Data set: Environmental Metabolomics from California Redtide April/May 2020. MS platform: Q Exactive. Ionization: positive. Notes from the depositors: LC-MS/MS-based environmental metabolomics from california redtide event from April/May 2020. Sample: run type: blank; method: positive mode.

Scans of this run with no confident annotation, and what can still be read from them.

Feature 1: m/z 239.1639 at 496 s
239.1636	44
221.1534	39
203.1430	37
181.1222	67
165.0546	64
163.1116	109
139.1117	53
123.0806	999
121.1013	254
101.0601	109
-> C14H23O3+; most likely C14H22O3 as [M+H]+. No structure assigned.
Peak formulas, by exact mass: 239.1636: precursor; 181.1222: C11H17O2+; 163.1116: C11H15O+; 139.1117: C9H15O+; 101.0601: C5H9O2+

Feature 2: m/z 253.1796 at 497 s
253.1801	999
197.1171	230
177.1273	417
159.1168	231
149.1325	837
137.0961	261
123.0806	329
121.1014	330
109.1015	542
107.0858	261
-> C15H25O3+; most likely C15H24O3 as [M+H]+. No structure assigned.
Peak formulas, by exact mass: 253.1801: precursor; 197.1171: C11H17O3+; 177.1273: C12H17O+; 159.1168: C12H15+; 149.1325: C11H17+; 109.1015: C8H13+; 107.0858: C8H11+

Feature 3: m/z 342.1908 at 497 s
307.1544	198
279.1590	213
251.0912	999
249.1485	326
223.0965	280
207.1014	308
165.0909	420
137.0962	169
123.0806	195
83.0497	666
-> C17H28NO6+; most likely C17H24O6 as [M+NH4]+. No structure assigned.
Peak formulas, by exact mass: 307.1544: C17H23O5+; 279.1590: C16H23O4+; 249.1485: C15H21O3+; 223.0965: C12H15O4+; 207.1014: C12H15O3+; 165.0909: C10H13O2+; 83.0497: C5H7O+

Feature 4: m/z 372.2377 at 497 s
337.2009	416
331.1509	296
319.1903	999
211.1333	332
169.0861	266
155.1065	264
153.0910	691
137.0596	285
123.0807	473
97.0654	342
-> C19H34NO6+; most likely C19H30O6 as [M+NH4]+. No structure assigned.
Peak formulas, by exact mass: 211.1333: C12H19O3+; 169.0861: C9H13O3+; 155.1065: C9H15O2+; 153.0910: C9H13O2+; 137.0596: C8H9O2+; 97.0654: C6H9O+

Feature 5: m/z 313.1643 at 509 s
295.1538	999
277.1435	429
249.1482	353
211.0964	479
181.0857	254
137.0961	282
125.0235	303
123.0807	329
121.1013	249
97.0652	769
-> C16H25O6+; most likely C16H24O6 as [M+H]+. No structure assigned.
Peak formulas, by exact mass: 277.1435: C16H21O4+; 211.0964: C11H15O4+; 181.0857: C10H13O3+; 125.0235: C6H5O3+; 97.0652: C6H9O+

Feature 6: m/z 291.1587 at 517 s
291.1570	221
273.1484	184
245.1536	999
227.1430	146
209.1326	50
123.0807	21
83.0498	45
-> C17H23O4+; most likely C17H22O4 as [M+H]+. No structure assigned.
Peak formulas, by exact mass: 291.1570: precursor; 273.1484: C17H21O3+; 245.1536: C16H21O2+; 227.1430: C16H19O+; 209.1326: C16H17+; 83.0498: C5H7O+

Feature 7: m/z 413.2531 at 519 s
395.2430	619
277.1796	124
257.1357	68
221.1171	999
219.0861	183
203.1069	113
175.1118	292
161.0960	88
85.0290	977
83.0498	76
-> C22H37O7+; most likely C22H36O7 as [M+H]+. No structure assigned.
Peak formulas, by exact mass: 395.2430: C22H35O6+; 221.1171: C13H17O3+; 219.0861: C9H15O6+; 203.1069: C13H15O2+; 175.1118: C12H15O+; 161.0960: C11H13O+; 85.0290: C4H5O2+; 83.0498: C5H7O+

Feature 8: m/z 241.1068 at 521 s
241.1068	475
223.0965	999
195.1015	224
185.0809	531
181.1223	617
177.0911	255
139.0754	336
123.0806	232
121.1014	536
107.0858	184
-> C12H17O5+; most likely C12H16O5 as [M+H]+. No structure assigned.
Peak formulas, by exact mass: 241.1068: precursor; 223.0965: C12H15O4+; 195.1015: C11H15O3+; 185.0809: C9H13O4+; 177.0911: C11H13O2+; 139.0754: C8H11O2+; 107.0858: C8H11+

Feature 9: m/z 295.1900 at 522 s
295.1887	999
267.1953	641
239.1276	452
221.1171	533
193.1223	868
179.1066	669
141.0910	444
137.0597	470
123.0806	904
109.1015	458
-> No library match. No confident formula. Precursor loses CO to 267.1953, C4H8 to 239.1276. Low-mass fragments fit 141.0910 C8H13O2+, 109.1015 C8H13+.

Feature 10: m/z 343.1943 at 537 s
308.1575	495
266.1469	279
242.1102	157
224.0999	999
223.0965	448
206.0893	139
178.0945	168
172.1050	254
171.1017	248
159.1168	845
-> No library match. No confident formula. Precursor loses H2O + NH3 to 308.1575. Low-mass fragments fit 171.1017 C9H15O3+, 159.1168 C12H15+.

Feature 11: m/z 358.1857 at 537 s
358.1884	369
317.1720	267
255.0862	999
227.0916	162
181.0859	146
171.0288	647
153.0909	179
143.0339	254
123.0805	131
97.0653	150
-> C17H28NO7+; most likely C17H24O7 as [M+NH4]+. No structure assigned.
Peak formulas, by exact mass: 358.1884: precursor; 255.0862: C12H15O6+; 227.0916: C11H15O5+; 181.0859: C10H13O3+; 171.0288: C7H7O5+; 153.0909: C9H13O2+; 143.0339: C6H7O4+; 97.0653: C6H9O+

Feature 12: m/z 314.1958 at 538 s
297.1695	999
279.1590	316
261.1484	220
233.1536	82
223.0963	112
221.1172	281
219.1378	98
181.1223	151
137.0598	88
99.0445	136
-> C16H28NO5+; most likely C16H24O5 as [M+NH4]+. No structure assigned.

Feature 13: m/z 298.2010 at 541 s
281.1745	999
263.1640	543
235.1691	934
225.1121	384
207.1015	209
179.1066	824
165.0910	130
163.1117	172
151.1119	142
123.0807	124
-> C16H28NO4+; most likely C16H24O4 as [M+NH4]+. No structure assigned.
Peak formulas, by exact mass: 263.1640: C16H23O3+; 235.1691: C15H23O2+; 225.1121: C12H17O4+; 179.1066: C11H15O2+; 165.0910: C10H13O2+; 163.1117: C11H15O+; 151.1119: C10H15O+

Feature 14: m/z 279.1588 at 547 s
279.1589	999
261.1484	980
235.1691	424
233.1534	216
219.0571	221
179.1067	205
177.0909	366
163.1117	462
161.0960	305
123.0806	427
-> C16H23O4+; most likely C16H22O4 as [M+H]+. No structure assigned.
Peak formulas, by exact mass: 279.1589: precursor; 261.1484: C16H21O3+; 235.1691: C15H23O2+; 233.1534: C15H21O2+; 179.1067: C11H15O2+; 177.0909: C11H13O2+; 163.1117: C11H15O+; 161.0960: C11H13O+

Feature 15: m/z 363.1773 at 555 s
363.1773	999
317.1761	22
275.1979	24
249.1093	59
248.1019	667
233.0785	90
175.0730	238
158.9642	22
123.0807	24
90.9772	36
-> C18H28NaO6+; most likely C18H28O6 as [M+Na]+. No structure assigned.
Peak formulas, by exact mass: 363.1773: precursor; 248.1019: C12H17NaO4+•; 233.0785: C11H14NaO4+; 175.0730: C9H12NaO2+

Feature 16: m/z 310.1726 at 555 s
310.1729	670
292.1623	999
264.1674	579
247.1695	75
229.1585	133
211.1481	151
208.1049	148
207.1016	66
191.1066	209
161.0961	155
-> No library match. No confident formula. Precursor loses H2O to 292.1623, CH2O2 to 264.1674.

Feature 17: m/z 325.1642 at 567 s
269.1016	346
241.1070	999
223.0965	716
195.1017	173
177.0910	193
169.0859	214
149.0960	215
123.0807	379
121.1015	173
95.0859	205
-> C17H25O6+; most likely C17H24O6 as [M+H]+. No structure assigned.
Peak formulas, by exact mass: 241.1070: C12H17O5+; 223.0965: C12H15O4+; 195.1017: C11H15O3+; 177.0910: C11H13O2+; 169.0859: C9H13O3+; 149.0960: C10H13O+; 95.0859: C7H11+

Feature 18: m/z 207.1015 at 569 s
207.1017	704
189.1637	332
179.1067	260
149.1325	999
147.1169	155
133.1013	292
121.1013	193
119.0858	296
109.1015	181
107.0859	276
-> The ion is C12H15O3+.
Peak formulas, by exact mass: 207.1017: precursor; 179.1067: C11H15O2+; 133.1013: C10H13+; 119.0858: C9H11+; 109.1015: C8H13+; 107.0859: C8H11+

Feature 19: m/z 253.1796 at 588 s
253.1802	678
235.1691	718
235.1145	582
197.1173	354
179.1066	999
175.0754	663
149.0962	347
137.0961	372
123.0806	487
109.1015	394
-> C15H25O3+; most likely C15H24O3 as [M+H]+. No structure assigned.
Peak formulas, by exact mass: 253.1802: precursor; 235.1691: C15H23O2+; 197.1173: C11H17O3+; 179.1066: C11H15O2+; 149.0962: C10H13O+; 109.1015: C8H13+

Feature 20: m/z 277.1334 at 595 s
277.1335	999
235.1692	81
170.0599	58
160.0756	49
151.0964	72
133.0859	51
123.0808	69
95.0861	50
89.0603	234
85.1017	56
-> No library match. No confident formula. Low-mass fragments fit 95.0861 C7H11+, 89.0603 C4H9O2+, 85.1017 C6H13+. Possible markers: 89.0603 (polyethylene glycol unit).

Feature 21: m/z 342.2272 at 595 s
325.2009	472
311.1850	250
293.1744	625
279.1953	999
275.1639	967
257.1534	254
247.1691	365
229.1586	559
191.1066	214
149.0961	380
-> C18H32NO5+; most likely C18H28O5 as [M+NH4]+. No structure assigned.

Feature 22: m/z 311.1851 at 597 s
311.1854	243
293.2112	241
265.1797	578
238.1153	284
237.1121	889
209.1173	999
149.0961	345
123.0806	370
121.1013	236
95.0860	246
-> C17H27O5+; most likely C17H26O5 as [M+H]+. No structure assigned.
Peak formulas, by exact mass: 311.1854: precursor; 265.1797: C16H25O3+; 237.1121: C13H17O4+; 209.1173: C12H17O3+; 149.0961: C10H13O+; 95.0860: C7H11+

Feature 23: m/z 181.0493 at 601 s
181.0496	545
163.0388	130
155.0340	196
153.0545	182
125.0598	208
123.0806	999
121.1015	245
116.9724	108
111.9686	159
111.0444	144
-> Ion formula probably C9H9O4+.

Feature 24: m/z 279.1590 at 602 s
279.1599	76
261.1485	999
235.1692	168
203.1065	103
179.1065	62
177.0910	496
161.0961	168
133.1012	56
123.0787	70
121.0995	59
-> C16H23O4+; most likely C16H22O4 as [M+H]+. No structure assigned.
Peak formulas, by exact mass: 279.1599: precursor; 261.1485: C16H21O3+; 235.1692: C15H23O2+; 203.1065: C13H15O2+; 179.1065: C11H15O2+; 177.0910: C11H13O2+; 161.0961: C11H13O+; 133.1012: C10H13+

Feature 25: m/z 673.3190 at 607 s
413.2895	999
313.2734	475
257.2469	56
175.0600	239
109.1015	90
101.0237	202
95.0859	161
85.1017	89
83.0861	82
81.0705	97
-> The ion is C29H54O15P+.

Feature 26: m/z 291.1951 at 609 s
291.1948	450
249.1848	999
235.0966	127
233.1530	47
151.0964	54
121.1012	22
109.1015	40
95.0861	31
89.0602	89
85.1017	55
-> C18H27O3+; most likely C18H26O3 as [M+H]+. No structure assigned.
Peak formulas, by exact mass: 291.1948: precursor; 249.1848: C16H25O2+; 109.1015: C8H13+; 85.1017: C6H13+

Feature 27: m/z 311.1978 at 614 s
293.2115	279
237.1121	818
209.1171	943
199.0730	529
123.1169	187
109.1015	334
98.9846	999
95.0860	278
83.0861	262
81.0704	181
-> C14H32O5P+; most likely C14H31O5P as [M+H]+. No structure assigned. Likely class: Organic phosphoric acids and derivatives.
Ranked candidates for C14H31O5P [M+H]+: CCCCOCCOP(=O)(OCCCC)OCCCC (in silico) 0.21; none of these 0.79
Peak formulas, by exact mass: 199.0730: C6H16O5P+; 123.1169: C9H15+; 109.1015: C8H13+; 98.9846: H4O4P+; 95.0860: C7H11+; 83.0861: C6H11+; 81.0704: C6H9+

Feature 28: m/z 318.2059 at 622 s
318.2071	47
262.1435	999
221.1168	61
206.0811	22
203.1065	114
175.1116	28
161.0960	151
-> The ion is C19H28NO3+.

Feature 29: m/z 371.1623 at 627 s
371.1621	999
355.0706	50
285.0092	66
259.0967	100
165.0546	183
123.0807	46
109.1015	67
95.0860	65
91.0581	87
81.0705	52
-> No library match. No confident formula. Low-mass fragments fit 109.1015 C8H13+, 95.0860 C7H11+, 81.0705 C6H9+.

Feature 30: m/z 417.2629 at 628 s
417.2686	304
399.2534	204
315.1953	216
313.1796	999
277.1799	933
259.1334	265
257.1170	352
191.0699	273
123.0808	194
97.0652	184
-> The ion is C25H37O5+.
Peak formulas, by exact mass: 417.2686: precursor; 399.2534: C25H35O4+; 277.1799: C17H25O3+; 259.1334: C16H19O3+; 191.0699: C11H11O3+; 97.0652: C6H9O+
